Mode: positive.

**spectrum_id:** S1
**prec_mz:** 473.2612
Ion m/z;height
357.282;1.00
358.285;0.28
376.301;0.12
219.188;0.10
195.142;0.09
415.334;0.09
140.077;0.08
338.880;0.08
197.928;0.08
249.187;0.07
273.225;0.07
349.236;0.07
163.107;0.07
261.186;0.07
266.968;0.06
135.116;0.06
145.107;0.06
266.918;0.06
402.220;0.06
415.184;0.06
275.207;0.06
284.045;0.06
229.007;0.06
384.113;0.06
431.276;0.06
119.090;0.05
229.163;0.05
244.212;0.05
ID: C24H41O7S+; most likely C24H40O7S as [M+H]+. No structure assigned. This scan alone may not settle the call. (p = 0.82). Observed at 4.4 min.
Peaks:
  119.090 C6H15S+
  135.116 C10H15+
  229.163 C13H25OS+
  249.187 C13H29O2S+
  261.186 C17H25O2+
  273.225 C16H33OS+
  349.236 C21H33O4+
  357.282 C21H41O2S+

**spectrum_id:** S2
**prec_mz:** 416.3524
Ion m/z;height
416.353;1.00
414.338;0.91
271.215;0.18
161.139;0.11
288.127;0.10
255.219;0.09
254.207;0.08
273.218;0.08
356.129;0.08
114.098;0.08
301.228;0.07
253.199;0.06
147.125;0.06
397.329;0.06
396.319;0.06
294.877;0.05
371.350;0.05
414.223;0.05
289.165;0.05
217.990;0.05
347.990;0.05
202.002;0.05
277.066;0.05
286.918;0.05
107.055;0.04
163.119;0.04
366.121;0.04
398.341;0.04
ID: Best ion formula, uncertain: C27H46NO2+. Observed at 4.4 min.

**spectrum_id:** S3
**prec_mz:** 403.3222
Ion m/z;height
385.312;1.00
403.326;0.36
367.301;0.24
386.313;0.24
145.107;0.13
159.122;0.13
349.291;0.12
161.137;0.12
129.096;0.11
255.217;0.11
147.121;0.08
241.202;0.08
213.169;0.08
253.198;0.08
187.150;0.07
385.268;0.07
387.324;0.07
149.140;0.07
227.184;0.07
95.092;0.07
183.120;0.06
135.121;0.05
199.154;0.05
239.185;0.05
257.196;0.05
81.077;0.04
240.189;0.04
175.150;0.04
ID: Composition C26H43O3+; not identified further. This scan alone may not settle the call. (p = 0.95). Observed at 4.4 min.
Structure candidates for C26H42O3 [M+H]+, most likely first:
  CC(=O)C12CCCCC1CC1C3CC(C)C4(O)CC(O)CCC4(C)C3CCC12C (0.19)
  CC(CCCC(C)(C)O)C1CCC2C(C=CC3=CC(O)CC(O)C3)=CCCC21C (0.17)
  CC(CCCC(C)(C)O)C1CCC2C(=CC=C3CC(O)CCC3=O)CCCC21C (0.08)
  something else (0.56)
Peaks:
  349.291 C26H37+ loss of 3 H2O
  367.301 C26H39O+ loss of 2 H2O
  385.312 C26H41O2+ loss of H2O

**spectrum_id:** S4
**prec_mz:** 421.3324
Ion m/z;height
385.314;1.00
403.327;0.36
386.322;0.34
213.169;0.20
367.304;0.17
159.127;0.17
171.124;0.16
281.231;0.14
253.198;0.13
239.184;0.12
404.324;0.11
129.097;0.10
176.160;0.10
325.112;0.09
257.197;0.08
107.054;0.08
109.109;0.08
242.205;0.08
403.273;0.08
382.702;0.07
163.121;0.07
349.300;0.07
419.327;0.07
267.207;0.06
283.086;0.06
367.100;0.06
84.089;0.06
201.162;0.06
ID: Best ion formula, uncertain: C26H45O4+. Observed at 4.4 min.

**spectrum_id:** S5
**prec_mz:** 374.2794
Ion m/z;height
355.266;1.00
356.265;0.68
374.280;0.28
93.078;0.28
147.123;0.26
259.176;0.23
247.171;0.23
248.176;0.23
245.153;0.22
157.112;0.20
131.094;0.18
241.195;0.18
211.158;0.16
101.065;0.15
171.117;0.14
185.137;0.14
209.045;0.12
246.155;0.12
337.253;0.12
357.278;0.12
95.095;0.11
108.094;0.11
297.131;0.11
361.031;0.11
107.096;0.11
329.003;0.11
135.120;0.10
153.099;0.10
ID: Small ions: 171.117 C13H15+, 147.123 C5H15N4O+. Observed at 4.5 min.

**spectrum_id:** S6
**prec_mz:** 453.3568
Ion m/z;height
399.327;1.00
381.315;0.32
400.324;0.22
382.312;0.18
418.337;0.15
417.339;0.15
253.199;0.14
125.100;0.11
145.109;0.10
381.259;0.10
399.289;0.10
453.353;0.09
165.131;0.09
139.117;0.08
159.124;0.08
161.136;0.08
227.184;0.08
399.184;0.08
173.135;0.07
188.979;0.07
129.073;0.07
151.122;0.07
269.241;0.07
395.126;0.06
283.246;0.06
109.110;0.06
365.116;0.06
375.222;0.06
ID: Best ion formula, uncertain: C27H49O5+. Class: Steroids and steroid derivatives. (p = 0.89). Observed at 4.5 min.
Structure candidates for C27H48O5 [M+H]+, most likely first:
  5alpha-cholestan-3beta,6alpha,8beta,15alpha,24S-triol, CC(C)C(O)CCC(C)C1CC(O)C2C1(C)CCC1C3(C)CCC(O)CC3C(O)CC12O (0.14)
  CC(CCCC(CO)CO)C1CCC2C3C(O)CC4CC(O)CCC4(C)C3C(O)CC12C (0.12)
  CC(CO)CCCC(C)C1CC(O)C2C3CC(O)C4(O)CC(O)CCC4(C)C3CCC12C (0.04)
  CC(C)C(O)CCC(C)C1CC(O)C2C3CC(O)C4C(O)C(O)CCC4(C)C3CCC12C (0.03)
  something else (0.67)
Peaks:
  381.315 C27H41O+ loss of H8O4
  399.327 C27H43O2+ loss of 3 H2O
  417.339 C27H45O3+ loss of 2 H2O
  453.353 C27H49O5+ (precursor)

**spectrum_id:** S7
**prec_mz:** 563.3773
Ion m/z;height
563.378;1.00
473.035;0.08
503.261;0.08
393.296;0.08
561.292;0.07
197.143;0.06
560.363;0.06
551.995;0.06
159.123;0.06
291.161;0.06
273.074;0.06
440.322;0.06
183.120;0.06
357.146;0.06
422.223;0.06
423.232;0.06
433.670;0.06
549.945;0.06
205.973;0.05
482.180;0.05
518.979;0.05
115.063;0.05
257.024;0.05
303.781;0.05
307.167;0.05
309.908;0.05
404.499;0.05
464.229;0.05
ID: Composition C27H56NaO10+; not identified further. This ion alone may not settle the call. Observed at 4.5 min.

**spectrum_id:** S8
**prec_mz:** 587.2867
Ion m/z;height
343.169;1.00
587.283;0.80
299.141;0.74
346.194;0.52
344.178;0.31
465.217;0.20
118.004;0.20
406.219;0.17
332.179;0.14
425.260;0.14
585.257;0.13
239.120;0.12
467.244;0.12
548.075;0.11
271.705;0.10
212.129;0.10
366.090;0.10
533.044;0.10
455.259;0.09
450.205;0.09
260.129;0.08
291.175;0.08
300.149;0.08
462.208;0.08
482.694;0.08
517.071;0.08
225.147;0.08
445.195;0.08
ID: Best ion formula, uncertain: C33H39N4O6+. This scan alone may not settle the call. (p = 0.73). Observed at 4.5 min.
Peaks:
  212.129 C11H18NO3+
  239.120 C15H15N2O+
  260.129 C15H18NO3+
  291.175 C21H23O+
  299.141 C17H19N2O3+
  300.149 C20H18N3+
  332.179 C21H22N3O+
  343.169 C24H23O2+
  344.178 C22H22N3O+
  346.194 C22H24N3O+
  406.219 C29H28NO+
  425.260 C29H33N2O+
  455.259 C31H35O3+
  462.208 C31H28NO3+
  587.283 C33H39N4O6+ (precursor)

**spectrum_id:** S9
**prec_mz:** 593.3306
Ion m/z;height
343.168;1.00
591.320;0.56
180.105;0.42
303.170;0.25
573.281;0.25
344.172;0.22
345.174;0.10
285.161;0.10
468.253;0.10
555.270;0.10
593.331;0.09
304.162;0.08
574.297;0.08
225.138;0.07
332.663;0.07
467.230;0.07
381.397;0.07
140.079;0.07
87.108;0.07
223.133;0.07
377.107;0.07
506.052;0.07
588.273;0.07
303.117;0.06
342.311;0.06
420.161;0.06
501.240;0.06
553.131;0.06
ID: Composition C33H45N4O6+; not identified further. This scan alone may not settle the call. Observed at 4.6 min.

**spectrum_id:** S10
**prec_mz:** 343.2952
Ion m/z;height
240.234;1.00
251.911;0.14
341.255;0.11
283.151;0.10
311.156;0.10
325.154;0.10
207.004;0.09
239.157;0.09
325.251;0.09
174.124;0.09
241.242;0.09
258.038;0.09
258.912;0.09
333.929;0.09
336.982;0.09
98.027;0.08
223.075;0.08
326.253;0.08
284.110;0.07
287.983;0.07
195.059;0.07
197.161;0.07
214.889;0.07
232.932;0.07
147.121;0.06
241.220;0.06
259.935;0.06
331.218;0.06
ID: Best ion formula, uncertain: C19H39N2O3+. (p = 0.89). Observed at 4.6 min.
Peaks:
  240.234 C15H30NO+

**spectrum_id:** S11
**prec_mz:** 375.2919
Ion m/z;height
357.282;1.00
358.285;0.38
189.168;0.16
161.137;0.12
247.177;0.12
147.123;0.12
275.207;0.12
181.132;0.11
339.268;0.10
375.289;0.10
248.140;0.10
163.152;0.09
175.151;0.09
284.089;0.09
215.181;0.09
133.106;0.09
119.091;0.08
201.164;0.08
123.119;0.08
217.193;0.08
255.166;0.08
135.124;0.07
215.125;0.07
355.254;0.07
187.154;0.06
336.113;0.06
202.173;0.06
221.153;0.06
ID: Best ion formula, uncertain: C24H39O3+. (p = 0.86). Observed at 4.7 min.
Peaks:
  201.164 C15H21+
  215.181 C16H23+
  221.153 C14H21O2+
  339.268 C24H35O+ loss of 2 H2O
  357.282 C24H37O2+ loss of H2O
  375.289 C24H39O3+ (precursor)

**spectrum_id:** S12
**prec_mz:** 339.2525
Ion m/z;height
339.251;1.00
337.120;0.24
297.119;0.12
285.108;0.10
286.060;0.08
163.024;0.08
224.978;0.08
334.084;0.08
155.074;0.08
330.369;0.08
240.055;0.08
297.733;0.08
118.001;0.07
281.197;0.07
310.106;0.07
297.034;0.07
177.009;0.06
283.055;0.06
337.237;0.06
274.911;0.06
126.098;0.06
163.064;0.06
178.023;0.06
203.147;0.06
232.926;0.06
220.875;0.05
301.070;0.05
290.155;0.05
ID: Best ion formula, uncertain: C18H36NaO4+. This scan alone may not settle the call. Observed at 4.7 min.

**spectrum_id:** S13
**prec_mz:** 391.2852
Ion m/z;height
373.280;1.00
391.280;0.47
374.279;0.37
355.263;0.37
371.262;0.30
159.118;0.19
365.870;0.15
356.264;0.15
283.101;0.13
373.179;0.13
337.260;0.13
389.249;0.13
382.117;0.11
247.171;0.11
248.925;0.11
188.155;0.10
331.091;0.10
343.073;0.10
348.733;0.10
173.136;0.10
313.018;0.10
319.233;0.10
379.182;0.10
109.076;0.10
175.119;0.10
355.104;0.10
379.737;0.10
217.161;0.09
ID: C24H39O4+; most likely C24H38O4 as [M+H]+. No structure assigned. Observed at 4.8 min.

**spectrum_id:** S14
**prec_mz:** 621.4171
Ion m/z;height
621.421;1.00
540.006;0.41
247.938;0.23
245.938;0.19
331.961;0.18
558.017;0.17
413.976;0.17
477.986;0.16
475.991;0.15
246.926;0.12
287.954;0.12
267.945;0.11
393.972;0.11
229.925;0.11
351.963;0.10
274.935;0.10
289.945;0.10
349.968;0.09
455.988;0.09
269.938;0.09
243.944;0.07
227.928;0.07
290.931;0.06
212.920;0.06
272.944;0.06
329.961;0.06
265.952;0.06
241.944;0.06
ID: Composition C30H62NaO11+; not identified further. This ion alone may not settle the call. Some main peaks are unassigned, so the spectrum may be mixed. Observed at 4.9 min.

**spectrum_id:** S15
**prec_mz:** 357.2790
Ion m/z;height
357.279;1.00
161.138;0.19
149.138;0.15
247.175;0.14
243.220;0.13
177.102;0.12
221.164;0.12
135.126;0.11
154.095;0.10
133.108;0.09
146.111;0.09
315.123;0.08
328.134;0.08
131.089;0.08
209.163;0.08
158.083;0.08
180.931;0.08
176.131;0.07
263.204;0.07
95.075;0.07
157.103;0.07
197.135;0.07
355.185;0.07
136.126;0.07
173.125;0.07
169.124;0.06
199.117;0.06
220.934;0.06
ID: Best ion formula, uncertain: C24H37O2+. This scan alone may not settle the call. Observed at 4.9 min.

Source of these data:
Organism or sample type: Homo sapiens
Mass spectrometer: impact
Extract: ethanol-water (9:1)
Method: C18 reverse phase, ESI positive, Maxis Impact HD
Clinical group: healthy
Material: feces
Time: day 12
Project: Malawi Legume Study
Repository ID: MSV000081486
